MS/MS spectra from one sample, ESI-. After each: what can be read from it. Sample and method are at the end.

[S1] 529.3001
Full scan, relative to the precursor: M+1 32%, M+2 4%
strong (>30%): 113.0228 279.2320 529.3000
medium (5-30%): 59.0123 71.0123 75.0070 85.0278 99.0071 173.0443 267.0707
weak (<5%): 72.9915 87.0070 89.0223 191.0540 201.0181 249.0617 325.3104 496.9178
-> The ion is C27H45O10-. RT = 5.7 min Collision energy 30.

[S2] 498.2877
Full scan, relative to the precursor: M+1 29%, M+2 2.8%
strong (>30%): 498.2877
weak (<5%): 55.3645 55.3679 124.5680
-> Ion formula probably C23H46O9P-. What was isolated is the M+1 isotope of that ion. RT = 5.6 min Collision energy 30.

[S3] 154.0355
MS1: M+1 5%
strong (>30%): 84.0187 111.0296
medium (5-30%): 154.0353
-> Neutral losses: HNCO to 111.0296. C4H4N5O2-; most likely C4H5N5O2 as [M-H]-. No structure assigned. A better scan would help confirm this. RT = 5.7 min Collision energy 30.

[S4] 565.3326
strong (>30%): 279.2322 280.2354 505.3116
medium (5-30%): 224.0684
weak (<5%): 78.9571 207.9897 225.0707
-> The ion is C27H51NO9P-. Class: Glycerophospholipids. What was isolated is the M+1 isotope of that ion. RT = 5.6 min Collision energy 30.

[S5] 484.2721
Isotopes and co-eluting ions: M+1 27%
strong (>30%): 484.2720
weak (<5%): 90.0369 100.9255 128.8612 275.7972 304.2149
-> Ion formula probably C22H44O9P-. What was isolated is the M+1 isotope of that ion. RT = 5.6 min Collision energy 30.

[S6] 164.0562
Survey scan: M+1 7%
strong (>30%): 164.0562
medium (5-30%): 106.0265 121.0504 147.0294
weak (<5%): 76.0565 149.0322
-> Neutral losses: NH3 to 147.0294, HNCO to 121.0504. Tentatively 7-MeG, Cn1cnc2nc(N)nc(O)c21 (C6H7N5O, [M-H]-). Class: Imidazopyrimidines. RT = 5.6 min Collision energy 30.
Candidates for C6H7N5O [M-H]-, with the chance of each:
7-MeG, Cn1cnc2nc(N)nc(O)c21: 0.51
9-Methylguanine, Cn1cnc2c(O)nc(N)nc21: 0.06
3-Methyl-guanine, Cn1c(N)nc(=O)c2[nH]cnc21: 0.04
none of these: 0.39

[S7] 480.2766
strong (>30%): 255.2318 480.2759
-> Ion formula probably C26H42NO5S-. RT = 5.5 min Collision energy 30.
Candidates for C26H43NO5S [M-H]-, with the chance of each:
CC(CCC(=O)NCCS(=O)(=O)O)C1CCC2C3CC=C4CC(O)CCC4(C)C3CCC12C: 0.25
CC(C)=CCCC(C)=CCCC(C)=CCSCC(NC(=O)C(C)C(C)C(C)C(=O)O)C(=O)O: 0.04
none of these: 0.71

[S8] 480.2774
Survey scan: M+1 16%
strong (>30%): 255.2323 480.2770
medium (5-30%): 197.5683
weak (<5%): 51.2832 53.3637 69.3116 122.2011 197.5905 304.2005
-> Ion formula probably C26H42NO5S-. Another ion of the same compound would help confirm this. RT = 5.6 min Collision energy 30.

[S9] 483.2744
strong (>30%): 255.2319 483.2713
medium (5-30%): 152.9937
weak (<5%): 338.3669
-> Tentatively the lipid LPG 16:0 (C22H45O9P, [M-H]-). RT = 5.5 min Collision energy 30.

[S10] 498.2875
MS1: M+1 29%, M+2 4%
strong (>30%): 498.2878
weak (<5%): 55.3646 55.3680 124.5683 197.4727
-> Ion formula probably C26H44NO6S-. A better scan would help confirm this. RT = 5.6 min Collision energy 30.

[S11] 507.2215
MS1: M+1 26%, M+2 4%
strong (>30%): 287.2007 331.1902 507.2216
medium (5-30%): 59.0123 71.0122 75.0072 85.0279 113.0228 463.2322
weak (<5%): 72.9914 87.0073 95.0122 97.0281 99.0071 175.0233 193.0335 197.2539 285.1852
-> Neutral losses: C6H8O6 to 331.1902. C26H35O10-; most likely C26H36O10 as [M-H]-. No structure assigned. RT = 5.6 min Collision energy 30.

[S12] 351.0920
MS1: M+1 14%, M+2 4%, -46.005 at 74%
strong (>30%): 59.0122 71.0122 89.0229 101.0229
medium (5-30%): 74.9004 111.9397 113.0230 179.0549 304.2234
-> Ion formula probably C13H19O11-. RT = 5.7 min Collision energy 30.

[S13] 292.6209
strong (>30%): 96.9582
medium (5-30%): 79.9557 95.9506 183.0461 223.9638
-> Reads as multiply charged ion. Another ion of the same compound would help confirm this. RT = 5.6 min Collision energy 30.

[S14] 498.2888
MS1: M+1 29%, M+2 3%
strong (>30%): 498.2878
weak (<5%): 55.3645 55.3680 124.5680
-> Ion formula probably C26H44NO6S-. A better scan would help confirm this. RT = 5.5 min Collision energy 30.

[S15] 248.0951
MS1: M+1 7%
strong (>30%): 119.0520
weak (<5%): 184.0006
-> Neutral losses: C5H7NO3 to 119.0520. C10H18NO4S-; most likely C10H19NO4S as [M-H]-. No structure assigned. Class: Carboxylic acids and derivatives. RT = 5.6 min Collision energy 30.

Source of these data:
Organism: Homo sapiens
Acquired on: Thermo Q Exactive Plus Orbitrap
Study design: Jejunal lumen fluid was sampled from one human subject at about 30 minute intervals over 8 hours. Metabolite profiles across time give insight into gastrointestinal function, with diet and acetaminophen intake recorded.
Preparation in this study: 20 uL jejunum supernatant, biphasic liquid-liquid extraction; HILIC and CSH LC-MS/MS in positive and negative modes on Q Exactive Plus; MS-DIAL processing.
Run details: time: time point 10; material: jejunum lumen supernatant; method: HILIC, negative mode; factor: Time point 10
Study: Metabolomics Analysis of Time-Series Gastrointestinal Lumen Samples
